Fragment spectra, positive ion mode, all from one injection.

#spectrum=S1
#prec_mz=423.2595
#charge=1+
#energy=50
70.065=7 [C4H8N+]
73.022=4
84.081=100 [C5H10N+]
86.096=23 [C5H12N+]
91.054=7 [C7H7+]
110.859=4
119.049=11 [C8H7O+]
129.102=30 [C6H13N2O+]
130.086=20 [C6H12NO2+]
136.075=54 [C8H10NO+]
147.113=11 [C6H15N2O2+]
249.160=7 [C14H21N2O2+]
Result: Tentatively tyrosylisoleucyllysine, CCC(C)C(NC(=O)C(N)Cc1ccc(O)cc1)C(=O)NC(CCCCN)C(=O)O or a related isomer (C21H34N4O5, [M+H]+). Class: Polypeptides. Estimated probability 0.53. RT 9.7 min.
Structure candidates for C21H34N4O5 [M+H]+, most likely first: tyrosylleucyllysine, CC(C)CC(NC(=O)C(N)Cc1ccc(O)cc1)C(=O)NC(CCCCN)C(=O)O, p=0.18; tyrosylisoleucyllysine, CCC(C)C(NC(=O)C(N)Cc1ccc(O)cc1)C(=O)NC(CCCCN)C(=O)O, p=0.04; none of these, p=0.78

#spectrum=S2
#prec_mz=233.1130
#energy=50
56.049=15 [C3H6N+]
70.029=22 [C3H4NO+]
72.081=100 [C4H10N+]
74.024=31 [C2H4NO2+]
74.060=94 [C3H8NO+]
86.096=50 [C5H12N+]
88.039=12 [C3H6NO2+]
118.086=13 [C5H12NO2+]
187.109=13
Result: Tentatively Aspartyl-Valine, CC(C)C(NC(=O)C(N)CC(=O)O)C(=O)O or a related isomer (C9H16N2O5, [M+H]+). Estimated probability 0.66. The spectrum may be mixed. RT 9.7 min.
Structure candidates for C9H16N2O5 [M+H]+, most likely first: CC(C)C(NC(=O)CC(N)C(=O)O)C(=O)O, p=0.13; Aspartyl-Valine, CC(C)C(NC(=O)C(N)CC(=O)O)C(=O)O, p=0.13; none of these, p=0.74

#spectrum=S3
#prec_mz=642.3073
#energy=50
70.065=100 [C4H8N+]
86.096=8 [C5H12N+]
127.087=10 [C6H11N2O+]
142.081=7
155.081=7 [C7H11N2O2+]
169.134=10 [C9H17N2O+]
Result: Composition C27H44N7O11+; not identified further. A better scan would help confirm this. Estimated probability 0.92. RT 9.7 min.

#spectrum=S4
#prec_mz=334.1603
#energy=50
60.044=81 [C2H6NO+]
70.029=41 [C3H4NO+]
72.081=51 [C4H10N+]
74.024=52 [C2H4NO2+]
84.045=40 [C4H6NO+]
86.096=100 [C5H12N+]
146.995=39
Result: Tentatively Leu-Ser-Asp, CC(C)CC(N)C(=O)NC(CO)C(=O)NC(CC(=O)O)C(=O)O or a related isomer (C13H23N3O7, [M+H]+). Class: Polypeptides. Estimated probability 0.50. RT 9.7 min.

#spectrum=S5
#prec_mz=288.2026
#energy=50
60.055=18
69.070=7 [C5H9+]
70.065=57 [C4H8N+]
71.068=5
72.081=5 [C4H10N+]
83.060=13 [C4H7N2+]
84.064=8
86.096=58 [C5H12N+]
93.045=10 [C5H5N2+]
94.048=6
110.071=100 [C5H8N3+]
111.075=67
115.087=5 [C5H11N2O+]
116.071=13 [C5H10NO2+]
156.113=6 [C7H14N3O+]
158.092=7 [C6H12N3O2+]
175.119=40 [C6H15N4O2+]
194.112=5
288.203=16 [C12H26N5O3+ (precursor)]
Result: Tentatively isoleucylarginine, CCC(C)C(N)C(=O)NC(CCCN=C(N)N)C(=O)O or a related isomer (C12H25N5O3, [M+H]+). Class: Carboxylic acids and derivatives. Estimated probability 0.54. The spectrum may be mixed. RT 9.7 min.

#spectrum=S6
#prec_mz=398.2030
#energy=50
70.065=45 [C4H8N+]
83.060=10 [C4H7N2+]
84.081=5 [C5H10N+]
86.097=10 [C5H12N+]
93.044=8 [C5H5N2+]
95.060=6 [C5H7N2+]
110.071=100 [C5H8N3+]
127.087=8 [C6H11N2O+]
147.077=7 [C5H11N2O3+]
155.081=6 [C7H11N2O2+]
178.133=19 [C10H16N3+]
223.155=21 [C11H19N4O+]
244.129=11 [C10H18N3O4+]
Result: Tentatively CC(C)CC(NC(=O)C(N)Cc1cnc[nH]1)C(=O)NC(CCC(=O)O)C(=O)O or a related isomer (C17H27N5O6, [M+H]+). Class: Polypeptides. Estimated probability 0.52. RT 9.7 min.

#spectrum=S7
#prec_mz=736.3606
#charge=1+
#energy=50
86.060=21 [C4H8NO+]
114.055=8 [C5H8NO2+]
125.014=6
127.086=100 [C6H11N2O+]
139.086=11 [C7H11N2O+]
143.082=18 [C6H11N2O2+]
155.081=35 [C7H11N2O2+]
169.096=13 [C8H13N2O2+]
171.077=36 [C7H11N2O3+]
183.076=7 [C8H11N2O3+]
187.108=20 [C8H15N2O3+]
226.118=16 [C10H16N3O3+]
244.128=13 [C10H18N3O4+]
250.118=9 [C12H16N3O3+]
268.129=12 [C12H18N3O4+]
325.151=9
339.168=11 [C16H19N8O+]
396.188=23
412.220=20 [C19H26N9O2+]
493.240=18
550.262=17 [C24H36N7O8+]
582.289=27
679.342=21
736.357=13 [C32H50N9O11+ (precursor)]
Result: C32H50N9O11+; most likely C32H49N9O11 as [M+H]+. No structure assigned. Estimated probability 0.79. RT 9.7 min.
Structure candidates for C32H49N9O11 [M+H]+, most likely first: CC(NC(=O)C1CCCN1C(=O)CNC(=O)C(C)NC(=O)C1CCCN1C(=O)CNC(=O)C1CC(O)CN1C(=O)C1CCCN1C(=O)CN)C(=O)O (in silico), p=0.16; none of these, p=0.84

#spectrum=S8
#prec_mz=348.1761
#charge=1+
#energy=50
56.050=24 [C3H6N+]
58.065=7 [C3H8N+]
60.044=32 [C2H6NO+]
72.081=91 [C4H10N+]
74.060=91 [C3H8NO+]
84.044=45 [C4H6NO+]
86.097=41 [C5H12N+]
101.071=23 [C4H9N2O+]
102.055=11 [C4H8NO2+]
128.107=15 [C7H14NO+]
129.103=9 [C6H13N2O+]
130.049=9 [C5H8NO3+]
132.102=15 [C6H14NO2+]
148.061=16 [C5H10NO4+]
173.128=100 [C8H17N2O2+]
201.123=15 [C9H17N2O3+]
203.104=10
218.817=6
219.132=7
300.999=7
Result: Tentatively Thr-Val-Glu, CC(C)C(NC(=O)C(N)C(C)O)C(=O)NC(CCC(=O)O)C(=O)O or a related isomer (C14H25N3O7, [M+H]+). Estimated probability 0.52. RT 9.8 min.
Structure candidates for C14H25N3O7 [M+H]+, most likely first: Thr-Val-Glu, CC(C)C(NC(=O)C(N)C(C)O)C(=O)NC(CCC(=O)O)C(=O)O, p=0.43; none of these, p=0.57

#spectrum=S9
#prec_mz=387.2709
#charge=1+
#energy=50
55.054=9 [C4H7+]
60.056=17
69.070=6 [C5H9+]
70.065=45 [C4H8N+]
72.081=65 [C4H10N+]
86.096=100 [C5H12N+]
112.087=7 [C5H10N3+]
115.086=6 [C5H11N2O+]
116.070=15 [C5H10NO2+]
130.097=6 [C5H12N3O+]
156.113=8 [C7H14N3O+]
158.092=14 [C6H12N3O2+]
175.119=55 [C6H15N4O2+]
185.165=30 [C10H21N2O+]
213.160=7 [C11H21N2O2+]
271.176=13 [C12H23N4O3+]
288.204=4
387.271=52 [C17H35N6O4+ (precursor)]
Result: Tentatively VIR, CCC(C)C(NC(=O)C(N)C(C)C)C(=O)NC(CCCN=C(N)N)C(=O)O or a related isomer (C17H34N6O4, [M+H]+). Class: Polypeptides. Estimated probability 0.52. RT 9.7 min.
Structure candidates for C17H34N6O4 [M+H]+, most likely first: VIR, CCC(C)C(NC(=O)C(N)C(C)C)C(=O)NC(CCCN=C(N)N)C(=O)O, p=0.18; valylleucylarginine, CC(C)CC(NC(=O)C(N)C(C)C)C(=O)NC(CCCN=C(N)N)C(=O)O, p=0.10; none of these, p=0.72

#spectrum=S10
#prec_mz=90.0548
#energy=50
44.049=100 [C2H6N+ (loss of CH2O2)]
90.055=5 [C3H8NO2+ (precursor)]
Result: Tentatively Alanine, CC(N)C(=O)O (C3H7NO2, [M+H]+). Class: Carboxylic acids and derivatives. Estimated probability 0.51. RT 9.7 min.
Structure candidates for C3H7NO2 [M+H]+, most likely first: Alanine, CC(N)C(=O)O, p=0.51; Sarcosine, CNCC(=O)O, p=0.13; none of these, p=0.36

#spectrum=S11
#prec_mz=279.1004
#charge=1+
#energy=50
56.049=100 [C3H6N+]
61.011=64 [C2H5S+]
70.065=16 [C4H8N+]
84.044=22 [C4H6NO+]
95.060=13 [C5H7N2+]
96.081=7 [C6H10N+]
102.055=5 [C4H8NO2+]
104.053=64 [C4H10NS+]
120.081=5 [C8H10N+]
124.076=7 [C7H10NO+]
130.050=8 [C5H8NO3+]
148.060=11 [C5H10NO4+]
Result: Tentatively Met-Glu, CSCCC(N)C(=O)NC(CCC(=O)O)C(=O)O or a related isomer (C10H18N2O5S, [M+H]+). Class: Carboxylic acids and derivatives. Estimated probability 0.61. RT 9.7 min.
Structure candidates for C10H18N2O5S [M+H]+, most likely first: Met-Glu, CSCCC(N)C(=O)NC(CCC(=O)O)C(=O)O, p=0.61; none of these, p=0.39

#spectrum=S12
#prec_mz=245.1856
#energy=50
58.065=4 [C3H8N+]
69.070=8 [C5H9+]
70.065=46 [C4H8N+]
71.069=8
84.081=13 [C5H10N+]
85.084=8
86.096=100 [C5H12N+]
181.097=4
Result: Tentatively H-Leu-Ile-OH, CCC(C)C(NC(=O)C(N)CC(C)C)C(=O)O or a related isomer (C12H24N2O3, [M+H]+). Class: Carboxylic acids and derivatives. Estimated probability 0.56. RT 9.7 min.

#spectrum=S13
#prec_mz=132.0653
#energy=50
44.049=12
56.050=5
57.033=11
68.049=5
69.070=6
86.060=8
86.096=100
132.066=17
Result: Composition C5H10NO3+; not identified further. Much of the strong signal is not assigned to this ion. The spectrum may be mixed. RT 9.7 min.

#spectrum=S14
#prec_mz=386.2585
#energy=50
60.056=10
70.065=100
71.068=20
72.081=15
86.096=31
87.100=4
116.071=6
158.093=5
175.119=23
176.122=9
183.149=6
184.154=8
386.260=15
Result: C17H33N6O4+; most likely C17H32N6O4 as [M+H]+. No structure assigned. Class: Polypeptides. What was isolated is the M+1 isotope of that ion. Estimated probability 0.93. RT 9.7 min.

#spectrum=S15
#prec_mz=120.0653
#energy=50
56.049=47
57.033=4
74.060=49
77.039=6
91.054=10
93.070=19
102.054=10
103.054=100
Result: Composition C4H10NO3+; not identified further. RT 9.7 min.

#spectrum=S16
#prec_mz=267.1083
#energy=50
70.065=16 [C4H8N+]
83.060=8 [C4H7N2+]
84.044=29 [C4H6NO+]
84.081=5 [C5H10N+]
95.061=8 [C5H7N2+]
110.071=100 [C5H8N3+]
136.075=5 [C8H10NO+]
156.077=28 [C6H10N3O2+]
176.081=28 [C9H10N3O+ (loss of C2H5NO3)]
182.170=4
221.103=17 [C10H13N4O2+ (loss of CH2O2)]
249.099=7 [C11H13N4O3+ (loss of H2O)]
267.112=5
Result: Tentatively O=C1CCC(C(=O)NC(Cc2cnc[nH]2)C(=O)O)N1 or a related isomer (C11H14N4O4, [M+H]+). Class: Carboxylic acids and derivatives. Estimated probability 0.52. RT 9.7 min.
Structure candidates for C11H14N4O4 [M+H]+, most likely first: O=C1CCC(C(=O)NC(Cc2cnc[nH]2)C(=O)O)N1, p=0.37; none of these, p=0.63

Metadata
Mass spectrometer: Thermo Orbitrap Exploris 240
Run type: pooled QC
Run details: material: Bacterial cells
Title: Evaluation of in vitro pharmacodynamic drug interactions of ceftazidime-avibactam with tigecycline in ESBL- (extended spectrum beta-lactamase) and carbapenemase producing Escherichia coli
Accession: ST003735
